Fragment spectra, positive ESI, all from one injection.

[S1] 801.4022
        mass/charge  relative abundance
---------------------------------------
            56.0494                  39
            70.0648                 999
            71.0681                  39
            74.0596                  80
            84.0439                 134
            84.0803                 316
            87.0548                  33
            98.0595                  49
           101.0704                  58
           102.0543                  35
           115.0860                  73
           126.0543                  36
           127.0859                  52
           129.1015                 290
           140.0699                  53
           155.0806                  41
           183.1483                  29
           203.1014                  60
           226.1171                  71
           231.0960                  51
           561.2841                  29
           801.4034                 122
Low-mass fragments fit 140.0699 C7H10NO2+, 127.0859 C6H11N2O+, 115.0860 C5H11N2O+, 101.0704 C4H9N2O+, 84.0803 C5H10N+, 84.0439 C4H6NO+, 74.0596 C3H8NO+, 70.0648 C4H8N+. Possible markers: 84.0803 (lysine or pipecolate immonium), 70.0648 (proline immonium). RT = 3.3 min

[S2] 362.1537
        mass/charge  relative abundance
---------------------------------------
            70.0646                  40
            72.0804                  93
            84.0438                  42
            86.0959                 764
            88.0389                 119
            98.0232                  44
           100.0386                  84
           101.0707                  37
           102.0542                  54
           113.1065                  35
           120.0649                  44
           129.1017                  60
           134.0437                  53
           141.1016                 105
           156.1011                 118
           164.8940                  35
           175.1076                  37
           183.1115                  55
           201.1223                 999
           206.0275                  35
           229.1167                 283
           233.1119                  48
Tentatively Asp-Leu-Asp, CC(C)CC(NC(=O)C(N)CC(=O)O)C(=O)NC(CC(=O)O)C(=O)O or a related isomer (C14H23N3O8, [M+H]+). Likely class: Peptidomimetics. (p = 0.52). RT = 1.9 min.
Chance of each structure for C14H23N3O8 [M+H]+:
Asp-Ile-Asp, CCC(C)C(NC(=O)C(N)CC(=O)O)C(=O)NC(CC(=O)O)C(=O)O (0.10)
Asp-Leu-Asp, CC(C)CC(NC(=O)C(N)CC(=O)O)C(=O)NC(CC(=O)O)C(=O)O (0.08)
CC(C)CC(NC(=O)CC(N)C(=O)O)C(=O)NC(CC(=O)O)C(=O)O (in silico) (0.04)
not listed (0.78)
Peak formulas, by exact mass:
233.1119 = C9H17N2O5+
229.1167 = C10H17N2O4+
201.1223 = C9H17N2O3+
183.1115 = C9H15N2O2+
156.1011 = C8H14NO2+
141.1016 = C7H13N2O+
134.0437 = C4H8NO4+
129.1017 = C6H13N2O+
120.0649 = C4H10NO3+
102.0542 = C4H8NO2+
100.0386 = C4H6NO2+
98.0232 = C4H4NO2+
88.0389 = C3H6NO2+
86.0959 = C5H12N+
84.0438 = C4H6NO+
72.0804 = C4H10N+
70.0646 = C4H8N+

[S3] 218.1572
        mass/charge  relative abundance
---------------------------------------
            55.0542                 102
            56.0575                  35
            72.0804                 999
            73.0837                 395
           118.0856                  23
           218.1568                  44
Low-mass fragments fit 72.0804 C4H10N+, 55.0542 C4H7+. RT = 1.5 min

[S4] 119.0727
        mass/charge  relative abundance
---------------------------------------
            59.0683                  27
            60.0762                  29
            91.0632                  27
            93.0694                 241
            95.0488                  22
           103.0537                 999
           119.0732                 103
Low-mass fragments fit 103.0537 C8H7+. RT = 1.7 min

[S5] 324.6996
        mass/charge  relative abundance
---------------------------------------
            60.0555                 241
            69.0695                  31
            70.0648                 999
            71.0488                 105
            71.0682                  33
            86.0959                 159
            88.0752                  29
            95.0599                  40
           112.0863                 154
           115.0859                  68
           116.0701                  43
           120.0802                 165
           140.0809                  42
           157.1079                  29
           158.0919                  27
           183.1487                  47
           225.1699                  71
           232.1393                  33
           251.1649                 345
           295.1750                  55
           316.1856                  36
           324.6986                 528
Low-mass fragments fit 120.0802 C8H10N+, 115.0859 C5H11N2O+, 112.0863 C5H10N3+, 86.0959 C5H12N+, 71.0488 C4H7O+, 70.0648 C4H8N+. Possible markers: 120.0802 (phenylalanine immonium), 86.0959 (leucine or isoleucine immonium), 70.0648 (proline immonium). RT = 3.3 min

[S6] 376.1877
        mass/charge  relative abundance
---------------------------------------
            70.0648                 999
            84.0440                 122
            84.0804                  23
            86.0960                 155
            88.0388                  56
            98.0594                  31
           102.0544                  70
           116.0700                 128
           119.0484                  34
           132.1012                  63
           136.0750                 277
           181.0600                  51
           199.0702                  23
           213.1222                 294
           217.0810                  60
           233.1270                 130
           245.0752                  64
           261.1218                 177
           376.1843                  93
[M+H]+ of C19H25N3O5; probably Tyr-Pro-Pro, NC(Cc1ccc(O)cc1)C(=O)N1CCCC1C(=O)N1CCCC1C(=O)O or a near isomer. Likely class: Polypeptides. (p = 0.72). RT = 3.2 min.
Chance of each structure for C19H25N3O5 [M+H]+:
Tyr-Pro-Pro, NC(Cc1ccc(O)cc1)C(=O)N1CCCC1C(=O)N1CCCC1C(=O)O (0.72)
not listed (0.28)
Peak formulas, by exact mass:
376.1843 = C19H26N3O5+ precursor
261.1218 = C14H17N2O3+
233.1270 = C13H17N2O2+
217.0810 = C8H13N2O5+
213.1222 = C10H17N2O3+
181.0600 = C8H9N2O3+
136.0750 = C8H10NO+
132.1012 = C6H14NO2+
116.0700 = C5H10NO2+
102.0544 = C4H8NO2+
88.0388 = C3H6NO2+
86.0960 = C5H12N+
84.0440 = C4H6NO+
70.0648 = C4H8N+

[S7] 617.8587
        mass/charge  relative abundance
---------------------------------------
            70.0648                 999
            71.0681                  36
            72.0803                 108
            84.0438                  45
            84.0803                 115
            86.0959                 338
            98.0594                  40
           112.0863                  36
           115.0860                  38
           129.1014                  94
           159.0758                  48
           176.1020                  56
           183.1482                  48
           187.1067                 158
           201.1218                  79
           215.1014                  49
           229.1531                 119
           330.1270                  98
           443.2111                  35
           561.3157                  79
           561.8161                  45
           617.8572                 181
Low-mass fragments fit 86.0959 C5H12N+, 84.0803 C5H10N+, 72.0803 C4H10N+, 70.0648 C4H8N+. Possible markers: 86.0959 (leucine or isoleucine immonium), 70.0648 (proline immonium). RT = 3.6 min

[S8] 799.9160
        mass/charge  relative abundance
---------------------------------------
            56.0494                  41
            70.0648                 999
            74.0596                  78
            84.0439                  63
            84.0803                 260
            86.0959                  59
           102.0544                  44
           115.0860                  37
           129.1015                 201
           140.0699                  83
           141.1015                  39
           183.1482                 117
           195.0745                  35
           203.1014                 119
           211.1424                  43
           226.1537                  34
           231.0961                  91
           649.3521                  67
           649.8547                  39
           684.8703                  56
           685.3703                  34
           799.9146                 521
Low-mass fragments fit 140.0699 C7H10NO2+, 86.0959 C5H12N+, 84.0803 C5H10N+, 84.0439 C4H6NO+, 74.0596 C3H8NO+, 70.0648 C4H8N+. Possible markers: 84.0803 (lysine or pipecolate immonium), 70.0648 (proline immonium). RT = 3.3 min

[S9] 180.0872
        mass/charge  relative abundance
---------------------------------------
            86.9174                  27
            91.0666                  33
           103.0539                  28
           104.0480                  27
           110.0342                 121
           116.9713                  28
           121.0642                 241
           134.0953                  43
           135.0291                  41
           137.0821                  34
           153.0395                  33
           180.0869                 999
Best ion formula, uncertain: C7H10N5O+. The call may need more than this one scan. RT = 2.9 min

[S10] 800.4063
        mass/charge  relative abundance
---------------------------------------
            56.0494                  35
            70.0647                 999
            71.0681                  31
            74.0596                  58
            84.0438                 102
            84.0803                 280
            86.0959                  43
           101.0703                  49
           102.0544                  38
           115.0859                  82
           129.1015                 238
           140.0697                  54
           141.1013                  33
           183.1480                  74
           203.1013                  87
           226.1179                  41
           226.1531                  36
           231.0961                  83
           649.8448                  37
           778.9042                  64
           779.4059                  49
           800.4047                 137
Low-mass fragments fit 115.0859 C5H11N2O+, 84.0803 C5H10N+, 84.0438 C4H6NO+, 74.0596 C3H8NO+, 70.0647 C4H8N+. Possible markers: 84.0803 (lysine or pipecolate immonium), 70.0647 (proline immonium). RT = 3.5 min

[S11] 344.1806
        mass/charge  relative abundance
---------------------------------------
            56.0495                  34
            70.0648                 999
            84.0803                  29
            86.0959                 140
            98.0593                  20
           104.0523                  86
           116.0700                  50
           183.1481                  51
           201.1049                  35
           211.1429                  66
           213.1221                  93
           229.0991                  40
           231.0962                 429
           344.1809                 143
Tentatively Ile-Pro-Asp, CCC(C)C(N)C(=O)N1CCCC1C(=O)NC(CC(=O)O)C(=O)O or a related isomer (C15H25N3O6, [M+H]+). (p = 0.53). RT = 3.2 min.
Chance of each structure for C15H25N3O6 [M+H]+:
Leu-Pro-Asp, CC(C)CC(N)C(=O)N1CCCC1C(=O)NC(CC(=O)O)C(=O)O (0.28)
Ile-Pro-Asp, CCC(C)C(N)C(=O)N1CCCC1C(=O)NC(CC(=O)O)C(=O)O (0.09)
not listed (0.63)
Peak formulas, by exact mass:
344.1809 = C15H26N3O6+ precursor
231.0962 = C9H15N2O5+
213.1221 = C10H17N2O3+
211.1429 = C11H19N2O2+
183.1481 = C10H19N2O+
116.0700 = C5H10NO2+
86.0959 = C5H12N+
70.0648 = C4H8N+

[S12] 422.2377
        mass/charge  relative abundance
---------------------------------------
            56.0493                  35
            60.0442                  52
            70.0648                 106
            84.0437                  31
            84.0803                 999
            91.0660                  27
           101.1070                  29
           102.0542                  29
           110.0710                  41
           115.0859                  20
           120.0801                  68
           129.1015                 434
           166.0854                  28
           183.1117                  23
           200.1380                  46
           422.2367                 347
C20H32N5O5+; most likely C20H31N5O5 as [M+H]+. No structure assigned. (p = 0.78). RT = 2.8 min.
Peak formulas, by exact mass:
422.2367 = C20H32N5O5+ precursor
200.1380 = C9H18N3O2+
129.1015 = C6H13N2O+
120.0801 = C8H10N+
110.0710 = C5H8N3+
84.0803 = C5H10N+
70.0648 = C4H8N+
60.0442 = C2H6NO+

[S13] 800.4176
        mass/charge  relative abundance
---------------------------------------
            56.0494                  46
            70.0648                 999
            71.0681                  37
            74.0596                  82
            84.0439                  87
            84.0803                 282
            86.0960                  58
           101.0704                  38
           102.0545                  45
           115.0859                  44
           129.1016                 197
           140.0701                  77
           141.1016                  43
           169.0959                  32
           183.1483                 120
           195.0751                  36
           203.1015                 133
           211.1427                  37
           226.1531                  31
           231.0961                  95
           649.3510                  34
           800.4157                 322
Low-mass fragments fit 140.0701 C7H10NO2+, 129.1016 C6H13N2O+, 86.0960 C5H12N+, 84.0803 C5H10N+, 84.0439 C4H6NO+, 74.0596 C3H8NO+, 70.0648 C4H8N+. Possible markers: 84.0803 (lysine or pipecolate immonium), 70.0648 (proline immonium). RT = 3.3 min

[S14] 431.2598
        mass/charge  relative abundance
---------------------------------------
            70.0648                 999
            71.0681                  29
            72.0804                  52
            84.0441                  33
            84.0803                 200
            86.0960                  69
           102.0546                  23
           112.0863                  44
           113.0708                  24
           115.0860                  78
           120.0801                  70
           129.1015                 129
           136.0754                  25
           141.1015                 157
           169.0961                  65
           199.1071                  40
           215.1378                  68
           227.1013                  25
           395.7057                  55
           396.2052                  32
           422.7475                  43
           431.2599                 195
Best ion formula, uncertain: C18H35N6O6+. This ion alone may not settle the call. (p = 0.70). RT = 3.1 min.
Peak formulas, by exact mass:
431.2599 = C18H35N6O6+ precursor
215.1378 = C10H19N2O3+
199.1071 = C9H15N2O3+
169.0961 = C8H13N2O2+
141.1015 = C7H13N2O+
129.1015 = C6H13N2O+
120.0801 = C8H10N+
115.0860 = C5H11N2O+
112.0863 = C5H10N3+
86.0960 = C5H12N+
84.0803 = C5H10N+
72.0804 = C4H10N+
70.0648 = C4H8N+

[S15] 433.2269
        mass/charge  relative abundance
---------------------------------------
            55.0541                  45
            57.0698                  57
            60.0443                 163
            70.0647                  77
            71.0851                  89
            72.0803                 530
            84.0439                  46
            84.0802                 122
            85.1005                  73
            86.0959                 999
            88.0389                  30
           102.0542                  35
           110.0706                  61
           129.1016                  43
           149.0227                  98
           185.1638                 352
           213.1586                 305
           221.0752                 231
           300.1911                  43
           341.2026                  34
Best ion formula, uncertain: C18H33N4O8+. (p = 0.78). RT = 2.8 min.
Peak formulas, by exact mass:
300.1911 = C14H26N3O4+
221.0752 = C7H13N2O6+
213.1586 = C11H21N2O2+
185.1638 = C10H21N2O+
149.0227 = C8H5O3+
129.1016 = C6H13N2O+
110.0706 = C5H8N3+
86.0959 = C5H12N+
85.1005 = C6H13+
84.0802 = C5H10N+
84.0439 = C4H6NO+
72.0803 = C4H10N+
71.0851 = C5H11+
70.0647 = C4H8N+
60.0443 = C2H6NO+
57.0698 = C4H9+
55.0541 = C4H7+

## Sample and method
Species: Homo sapiens
Instrument: Q Exactive
This injection: treatment: before Trikafta; clinical group: cystic fibrosis
Title: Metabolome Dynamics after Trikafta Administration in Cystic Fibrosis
